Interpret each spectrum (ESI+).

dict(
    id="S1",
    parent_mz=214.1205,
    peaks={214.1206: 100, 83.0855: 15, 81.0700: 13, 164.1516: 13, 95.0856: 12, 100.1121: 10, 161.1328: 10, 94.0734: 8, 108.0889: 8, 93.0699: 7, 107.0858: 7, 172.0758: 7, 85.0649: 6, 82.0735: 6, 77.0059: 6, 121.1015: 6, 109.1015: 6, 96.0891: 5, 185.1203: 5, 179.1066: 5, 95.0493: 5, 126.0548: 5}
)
Ion formula probably C12H17NNaO+. This scan alone may not settle the call. Elutes at 8.0 min.

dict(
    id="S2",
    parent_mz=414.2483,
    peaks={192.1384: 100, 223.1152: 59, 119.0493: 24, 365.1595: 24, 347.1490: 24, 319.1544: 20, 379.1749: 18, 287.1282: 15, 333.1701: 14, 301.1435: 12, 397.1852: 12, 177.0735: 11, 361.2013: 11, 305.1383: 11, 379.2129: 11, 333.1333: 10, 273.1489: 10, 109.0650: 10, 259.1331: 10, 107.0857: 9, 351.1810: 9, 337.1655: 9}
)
Ion formula C21H36NO7+; adduct and structure open. This scan alone may not settle the call. Some main peaks are unassigned, so the spectrum may be mixed. Elutes at 8.0 min.

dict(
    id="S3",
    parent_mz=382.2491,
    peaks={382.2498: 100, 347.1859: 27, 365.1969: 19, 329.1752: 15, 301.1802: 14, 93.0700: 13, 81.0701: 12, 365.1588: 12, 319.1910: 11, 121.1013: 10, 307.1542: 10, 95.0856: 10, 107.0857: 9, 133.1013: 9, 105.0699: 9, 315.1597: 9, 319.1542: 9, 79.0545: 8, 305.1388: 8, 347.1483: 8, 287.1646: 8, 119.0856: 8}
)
Fragments with one fitting formula: 133.1013 C10H13+, 121.1013 C9H13+, 119.0856 C9H11+, 107.0857 C8H11+, 105.0699 C8H9+, 95.0856 C7H11+, 93.0700 C7H9+, 81.0701 C6H9+, 79.0545 C6H7+. Formula: undetermined. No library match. Elutes at 8.0 min.

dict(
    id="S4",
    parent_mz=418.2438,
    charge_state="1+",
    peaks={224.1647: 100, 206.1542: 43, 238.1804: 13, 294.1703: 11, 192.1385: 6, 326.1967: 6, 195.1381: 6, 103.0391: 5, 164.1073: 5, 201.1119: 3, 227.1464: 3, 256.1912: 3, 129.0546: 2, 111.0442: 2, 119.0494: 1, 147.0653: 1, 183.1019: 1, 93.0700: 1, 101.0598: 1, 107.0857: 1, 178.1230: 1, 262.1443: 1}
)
Ion formula probably C20H36NO8+. Elutes at 8.0 min.
Assigned peaks: 103.0391 = C4H7O3+ | 164.1073 = C10H14NO+ | 192.1385 = C12H18NO+ | 195.1381 = C12H19O2+ | 206.1542 = C13H20NO+ | 224.1647 = C13H22NO2+ | 238.1804 = C14H24NO2+ | 326.1967 = C17H28NO5+

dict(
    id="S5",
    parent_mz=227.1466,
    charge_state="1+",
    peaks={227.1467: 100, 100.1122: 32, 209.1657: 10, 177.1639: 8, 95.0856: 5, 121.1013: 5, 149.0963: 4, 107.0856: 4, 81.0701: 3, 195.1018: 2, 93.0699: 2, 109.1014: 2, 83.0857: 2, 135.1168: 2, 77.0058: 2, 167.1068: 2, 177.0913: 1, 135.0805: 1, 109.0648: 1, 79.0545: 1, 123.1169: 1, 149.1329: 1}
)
Ion formula probably C13H23OS+. This spectrum alone may not be enough to confirm it. Elutes at 8.0 min.

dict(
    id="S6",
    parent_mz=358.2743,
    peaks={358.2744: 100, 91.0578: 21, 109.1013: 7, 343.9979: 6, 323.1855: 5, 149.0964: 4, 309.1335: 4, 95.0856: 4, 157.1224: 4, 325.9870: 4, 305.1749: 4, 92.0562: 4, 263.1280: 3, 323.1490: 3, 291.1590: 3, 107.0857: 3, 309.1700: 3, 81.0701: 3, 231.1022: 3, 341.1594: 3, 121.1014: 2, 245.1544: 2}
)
Fragments with one fitting formula: 157.1224 C9H17O2+, 149.0964 C10H13O+, 121.1014 C9H13+, 109.1013 C8H13+, 107.0857 C8H11+, 95.0856 C7H11+, 81.0701 C6H9+. Formula: undetermined. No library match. Elutes at 8.1 min.

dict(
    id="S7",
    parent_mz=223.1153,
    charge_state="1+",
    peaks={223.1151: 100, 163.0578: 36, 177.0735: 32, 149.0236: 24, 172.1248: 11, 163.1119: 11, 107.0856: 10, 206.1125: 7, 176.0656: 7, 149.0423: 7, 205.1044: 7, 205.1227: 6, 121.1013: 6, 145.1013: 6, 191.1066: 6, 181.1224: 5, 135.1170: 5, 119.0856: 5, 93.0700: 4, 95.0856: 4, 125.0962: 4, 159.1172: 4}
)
C13H19OS+; most likely C13H18OS as [M+H]+. No structure assigned. This scan alone may not settle the call. Elutes at 8.1 min.
Assigned peaks: 93.0700 = C7H9+ | 95.0856 = C7H11+ | 107.0856 = C8H11+ | 119.0856 = C9H11+ | 121.1013 = C9H13+ | 125.0962 = C8H13O+ | 135.1170 = C10H15+ | 145.1013 = C11H13+ | 149.0423 = C9H9S+ | 159.1172 = C12H15+ | 163.0578 = C10H11S+ | 163.1119 = C11H15O+ | 172.1248 = C13H16+• | 176.0656 = C11H12S+• | 177.0735 = C11H13S+ | 205.1044 = C13H17S+ | 206.1125 = C13H18S+• | 223.1151 = C13H19OS+ (precursor)

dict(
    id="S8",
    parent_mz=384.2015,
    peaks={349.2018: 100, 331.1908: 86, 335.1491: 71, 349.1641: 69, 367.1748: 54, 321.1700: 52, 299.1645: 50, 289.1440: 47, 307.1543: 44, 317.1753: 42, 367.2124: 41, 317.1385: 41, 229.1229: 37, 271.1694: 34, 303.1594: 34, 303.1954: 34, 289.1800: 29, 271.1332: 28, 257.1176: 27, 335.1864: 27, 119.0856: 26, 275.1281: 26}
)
C19H30NO7+; most likely C19H26O7 as [M+NH4]+. No structure assigned. Elutes at 8.1 min.
Assigned peaks: 119.0856 = C9H11+ | 257.1176 = C16H17O3+ | 271.1332 = C17H19O3+ | 271.1694 = C18H23O2+ | 275.1281 = C16H19O4+ | 289.1440 = C17H21O4+ | 289.1800 = C18H25O3+ | 303.1594 = C18H23O4+ | 307.1543 = C17H23O5+ | 317.1385 = C18H21O5+ | 321.1700 = C18H25O5+ | 335.1491 = C18H23O6+ | 349.1641 = C19H25O6+ | 367.1748 = C19H27O7+

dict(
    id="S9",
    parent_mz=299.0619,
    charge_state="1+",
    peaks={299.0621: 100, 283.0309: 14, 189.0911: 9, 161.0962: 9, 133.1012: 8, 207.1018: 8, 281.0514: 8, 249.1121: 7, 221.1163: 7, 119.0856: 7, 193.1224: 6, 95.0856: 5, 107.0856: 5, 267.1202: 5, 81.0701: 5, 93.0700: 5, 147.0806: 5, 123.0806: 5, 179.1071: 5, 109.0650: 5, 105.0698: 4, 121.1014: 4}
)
Precursor loses H2O to 281.0514. Fragments with one fitting formula: 105.0698 C8H9+, 95.0856 C7H11+, 93.0700 C7H9+, 81.0701 C6H9+. Formula: undetermined. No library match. Elutes at 8.1 min.

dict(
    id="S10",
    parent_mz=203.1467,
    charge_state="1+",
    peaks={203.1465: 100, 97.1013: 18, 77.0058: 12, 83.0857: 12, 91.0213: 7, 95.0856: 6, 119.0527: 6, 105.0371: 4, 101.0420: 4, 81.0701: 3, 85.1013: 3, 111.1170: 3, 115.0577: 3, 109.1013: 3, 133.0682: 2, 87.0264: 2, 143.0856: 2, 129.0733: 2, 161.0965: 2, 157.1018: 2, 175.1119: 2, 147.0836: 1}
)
C11H23OS+; most likely C11H22OS as [M+H]+. No structure assigned. Elutes at 8.3 min.
Assigned peaks: 77.0058 = C2H5OS+ | 81.0701 = C6H9+ | 83.0857 = C6H11+ | 85.1013 = C6H13+ | 87.0264 = C4H7S+ | 91.0213 = C3H7OS+ | 95.0856 = C7H11+ | 97.1013 = C7H13+ | 101.0420 = C5H9S+ | 105.0371 = C4H9OS+ | 109.1013 = C8H13+ | 111.1170 = C8H15+ | 115.0577 = C6H11S+ | 119.0527 = C5H11OS+ | 129.0733 = C7H13S+ | 133.0682 = C6H13OS+ | 147.0836 = C7H15OS+ | 203.1465 = C11H23OS+ (precursor)

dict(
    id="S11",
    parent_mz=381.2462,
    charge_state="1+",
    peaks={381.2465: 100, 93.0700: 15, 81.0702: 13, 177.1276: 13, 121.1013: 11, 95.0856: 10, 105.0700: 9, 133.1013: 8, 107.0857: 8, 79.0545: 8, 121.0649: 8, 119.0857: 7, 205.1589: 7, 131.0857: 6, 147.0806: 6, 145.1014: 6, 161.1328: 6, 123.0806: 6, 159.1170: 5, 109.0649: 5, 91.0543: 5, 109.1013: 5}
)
Formula candidates: C22H37O3S+ 0.54. Under C22H37O3S+: peaks explained: 205.1589 C14H21O+, 177.1276 C12H17O+, 161.1328 C12H17+, 159.1170 C12H15+, 147.0806 C10H11O+, 145.1014 C11H13+, 133.1013 C10H13+, 131.0857 C10H11+, 123.0806 C8H11O+, 121.1013 C9H13+, 121.0649 C8H9O+, 119.0857 C9H11+, 109.1013 C8H13+, 109.0649 C7H9O+, 107.0857 C8H11+, 105.0700 C8H9+, 95.0856 C7H11+, 93.0700 C7H9+, 91.0543 C7H7+, 81.0702 C6H9+, 79.0545 C6H7+. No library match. Elutes at 8.3 min.

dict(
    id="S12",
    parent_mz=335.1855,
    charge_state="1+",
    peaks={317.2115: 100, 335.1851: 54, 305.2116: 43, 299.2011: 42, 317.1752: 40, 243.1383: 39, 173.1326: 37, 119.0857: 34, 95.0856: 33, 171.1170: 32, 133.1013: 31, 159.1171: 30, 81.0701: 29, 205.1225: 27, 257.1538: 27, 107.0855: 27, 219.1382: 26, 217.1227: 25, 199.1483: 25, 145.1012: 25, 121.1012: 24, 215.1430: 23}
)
Ion formula C19H27O5+; adduct and structure open. Elutes at 8.3 min.
Assigned peaks: 81.0701 = C6H9+ | 95.0856 = C7H11+ | 107.0855 = C8H11+ | 119.0857 = C9H11+ | 121.1012 = C9H13+ | 133.1013 = C10H13+ | 145.1012 = C11H13+ | 159.1171 = C12H15+ | 171.1170 = C13H15+ | 173.1326 = C13H17+ | 199.1483 = C15H19+ | 205.1225 = C13H17O2+ | 215.1430 = C15H19O+ | 217.1227 = C14H17O2+ | 219.1382 = C14H19O2+ | 243.1383 = C16H19O2+ | 257.1538 = C17H21O2+ | 317.1752 = C19H25O4+ | 335.1851 = C19H27O5+ (precursor)

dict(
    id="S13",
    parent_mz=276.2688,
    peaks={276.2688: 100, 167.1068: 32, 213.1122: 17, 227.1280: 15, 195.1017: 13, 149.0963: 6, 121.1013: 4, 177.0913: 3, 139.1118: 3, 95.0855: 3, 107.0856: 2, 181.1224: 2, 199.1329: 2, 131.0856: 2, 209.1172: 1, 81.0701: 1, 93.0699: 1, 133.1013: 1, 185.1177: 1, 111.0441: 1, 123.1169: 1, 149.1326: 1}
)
Ion formula probably C19H34N+. This scan alone may not settle the call. Elutes at 8.3 min.

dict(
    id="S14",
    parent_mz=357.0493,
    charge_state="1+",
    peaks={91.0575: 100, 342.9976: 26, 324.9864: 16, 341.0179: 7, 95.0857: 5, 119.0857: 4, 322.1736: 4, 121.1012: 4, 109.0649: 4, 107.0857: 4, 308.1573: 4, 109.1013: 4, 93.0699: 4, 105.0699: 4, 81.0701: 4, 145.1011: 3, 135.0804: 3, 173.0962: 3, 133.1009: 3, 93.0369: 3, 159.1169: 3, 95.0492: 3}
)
Formula candidates: C15H18ClN2O2S2+ 0.14. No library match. Elutes at 8.3 min.

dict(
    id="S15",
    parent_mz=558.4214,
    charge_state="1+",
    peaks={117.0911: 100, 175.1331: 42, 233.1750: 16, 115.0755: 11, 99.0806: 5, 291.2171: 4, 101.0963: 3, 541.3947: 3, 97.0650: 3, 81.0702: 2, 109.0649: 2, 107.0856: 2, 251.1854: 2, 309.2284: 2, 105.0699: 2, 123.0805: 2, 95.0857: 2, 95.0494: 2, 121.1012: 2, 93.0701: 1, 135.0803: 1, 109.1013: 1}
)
Tentatively PPG (9), CC(O)COC(C)COC(C)COC(C)COC(C)COC(C)COC(C)COC(C)COC(C)CO (C27H56O10, [M+NH4]+). Elutes at 8.5 min.
Assigned peaks: 99.0806 = C6H11O+ | 115.0755 = C6H11O2+ | 117.0911 = C6H13O2+ | 175.1331 = C9H19O3+ | 233.1750 = C12H25O4+
Structure candidates for C27H56O10 [M+NH4]+, most likely first: PPG (9), CC(O)COC(C)COC(C)COC(C)COC(C)COC(C)COC(C)COC(C)COC(C)CO: 0.66 | something else: 0.34

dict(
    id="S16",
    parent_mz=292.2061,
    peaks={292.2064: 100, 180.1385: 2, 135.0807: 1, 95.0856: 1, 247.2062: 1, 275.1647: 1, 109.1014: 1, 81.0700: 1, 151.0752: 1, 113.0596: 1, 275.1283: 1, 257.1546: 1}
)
Ion formula probably C21H26N+. This spectrum alone may not be enough to confirm it. Elutes at 8.6 min.

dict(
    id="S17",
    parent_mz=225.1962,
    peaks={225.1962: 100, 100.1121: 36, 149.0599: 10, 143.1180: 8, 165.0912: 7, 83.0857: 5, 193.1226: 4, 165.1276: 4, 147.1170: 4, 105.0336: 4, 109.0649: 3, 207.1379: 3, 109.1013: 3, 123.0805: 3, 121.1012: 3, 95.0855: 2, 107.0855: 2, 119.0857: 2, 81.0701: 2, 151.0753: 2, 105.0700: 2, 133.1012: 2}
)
Tentatively Dicyclohexylurea, O=C(NC1CCCCC1)NC1CCCCC1 (C13H24N2O, [M+H]+). Elutes at 8.6 min.
Assigned peaks: 81.0701 = C6H9+ | 83.0857 = C6H11+ | 95.0855 = C7H11+ | 100.1121 = C6H14N+ | 105.0336 = C7H5O+ | 105.0700 = C8H9+ | 107.0855 = C8H11+ | 109.0649 = C7H9O+ | 109.1013 = C8H13+ | 119.0857 = C9H11+ | 121.1012 = C9H13+ | 123.0805 = C8H11O+ | 133.1012 = C10H13+ | 143.1180 = C7H15N2O+ | 147.1170 = C11H15+ | 165.1276 = C11H17O+ | 225.1962 = C13H25N2O+ (precursor)
Structure candidates for C13H24N2O [M+H]+, most likely first: Dicyclohexylurea, O=C(NC1CCCCC1)NC1CCCCC1: 0.70 | something else: 0.30

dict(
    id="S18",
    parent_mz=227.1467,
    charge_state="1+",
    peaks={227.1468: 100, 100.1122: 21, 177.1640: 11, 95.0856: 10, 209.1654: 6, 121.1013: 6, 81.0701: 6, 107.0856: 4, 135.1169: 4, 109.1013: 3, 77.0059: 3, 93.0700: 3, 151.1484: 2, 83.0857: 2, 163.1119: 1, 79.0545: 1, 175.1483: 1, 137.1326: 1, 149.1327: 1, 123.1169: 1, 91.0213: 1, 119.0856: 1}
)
C13H23OS+; most likely C13H22OS as [M+H]+. No structure assigned. This scan alone may not settle the call. Elutes at 8.7 min.
Assigned peaks: 77.0059 = C2H5OS+ | 79.0545 = C6H7+ | 81.0701 = C6H9+ | 83.0857 = C6H11+ | 93.0700 = C7H9+ | 95.0856 = C7H11+ | 107.0856 = C8H11+ | 109.1013 = C8H13+ | 121.1013 = C9H13+ | 123.1169 = C9H15+ | 135.1169 = C10H15+ | 137.1326 = C10H17+ | 149.1327 = C11H17+ | 151.1484 = C11H19+ | 163.1119 = C11H15O+ | 175.1483 = C13H19+ | 177.1640 = C13H21+ | 227.1468 = C13H23OS+ (precursor)

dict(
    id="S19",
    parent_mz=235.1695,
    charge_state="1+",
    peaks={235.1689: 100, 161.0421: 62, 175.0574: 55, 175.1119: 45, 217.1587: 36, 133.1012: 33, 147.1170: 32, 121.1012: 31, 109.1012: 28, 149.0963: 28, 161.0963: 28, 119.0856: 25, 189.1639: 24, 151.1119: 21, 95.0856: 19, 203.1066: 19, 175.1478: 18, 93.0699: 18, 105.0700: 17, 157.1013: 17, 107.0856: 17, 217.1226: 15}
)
Ion formula C15H23O2+; adduct and structure open. Elutes at 8.7 min.
Assigned peaks: 93.0699 = C7H9+ | 95.0856 = C7H11+ | 105.0700 = C8H9+ | 107.0856 = C8H11+ | 109.1012 = C8H13+ | 119.0856 = C9H11+ | 121.1012 = C9H13+ | 133.1012 = C10H13+ | 147.1170 = C11H15+ | 149.0963 = C10H13O+ | 151.1119 = C10H15O+ | 157.1013 = C12H13+ | 161.0963 = C11H13O+ | 175.1119 = C12H15O+ | 175.1478 = C13H19+ | 189.1639 = C14H21+ | 217.1587 = C15H21O+ | 235.1689 = C15H23O2+ (precursor)

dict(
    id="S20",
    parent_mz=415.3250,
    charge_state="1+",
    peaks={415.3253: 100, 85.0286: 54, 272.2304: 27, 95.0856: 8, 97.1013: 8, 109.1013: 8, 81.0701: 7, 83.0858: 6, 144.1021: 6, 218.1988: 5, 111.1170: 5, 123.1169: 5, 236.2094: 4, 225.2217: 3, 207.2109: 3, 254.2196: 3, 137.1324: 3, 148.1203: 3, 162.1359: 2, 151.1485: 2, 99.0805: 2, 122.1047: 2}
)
Fragments with one fitting formula: 144.1021 C7H14NO2+, 123.1169 C9H15+, 111.1170 C8H15+, 109.1013 C8H13+, 97.1013 C7H13+, 95.0856 C7H11+, 85.0286 C4H5O2+, 83.0858 C6H11+, 81.0701 C6H9+. Formula: undetermined. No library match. Elutes at 8.8 min.

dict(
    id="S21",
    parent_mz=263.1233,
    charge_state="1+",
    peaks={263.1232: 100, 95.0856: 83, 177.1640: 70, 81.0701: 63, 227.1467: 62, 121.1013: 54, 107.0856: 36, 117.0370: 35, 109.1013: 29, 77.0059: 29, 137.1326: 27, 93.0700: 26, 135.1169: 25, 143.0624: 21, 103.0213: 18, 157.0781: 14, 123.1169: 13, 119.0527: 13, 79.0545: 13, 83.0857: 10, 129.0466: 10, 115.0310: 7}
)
Ion formula probably C13H24ClOS+. Elutes at 8.9 min.
Assigned peaks: 77.0059 = C2H5OS+ | 79.0545 = C6H7+ | 81.0701 = C6H9+ | 83.0857 = C6H11+ | 93.0700 = C7H9+ | 95.0856 = C7H11+ | 103.0213 = C4H7OS+ | 107.0856 = C8H11+ | 109.1013 = C8H13+ | 115.0310 = C6H8Cl+ | 117.0370 = C5H9OS+ | 119.0527 = C5H11OS+ | 121.1013 = C9H13+ | 123.1169 = C9H15+ | 129.0466 = C7H10Cl+ | 135.1169 = C10H15+ | 137.1326 = C10H17+ | 143.0624 = C8H12Cl+ | 157.0781 = C9H14Cl+ | 177.1640 = C13H21+ | 227.1467 = C13H23OS+ | 263.1232 = C13H24ClOS+ (precursor)

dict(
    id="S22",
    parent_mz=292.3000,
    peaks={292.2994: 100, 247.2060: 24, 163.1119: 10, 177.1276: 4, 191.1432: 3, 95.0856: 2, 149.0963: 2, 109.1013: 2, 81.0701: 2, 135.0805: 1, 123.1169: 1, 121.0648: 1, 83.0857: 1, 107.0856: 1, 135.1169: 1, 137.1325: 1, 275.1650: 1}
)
Fragments with one fitting formula: 109.1013 C8H13+, 95.0856 C7H11+, 81.0701 C6H9+. Formula: undetermined. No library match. Elutes at 8.9 min.

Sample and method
Source given for the study: environmental samples
MS platform: Q Exactive
Study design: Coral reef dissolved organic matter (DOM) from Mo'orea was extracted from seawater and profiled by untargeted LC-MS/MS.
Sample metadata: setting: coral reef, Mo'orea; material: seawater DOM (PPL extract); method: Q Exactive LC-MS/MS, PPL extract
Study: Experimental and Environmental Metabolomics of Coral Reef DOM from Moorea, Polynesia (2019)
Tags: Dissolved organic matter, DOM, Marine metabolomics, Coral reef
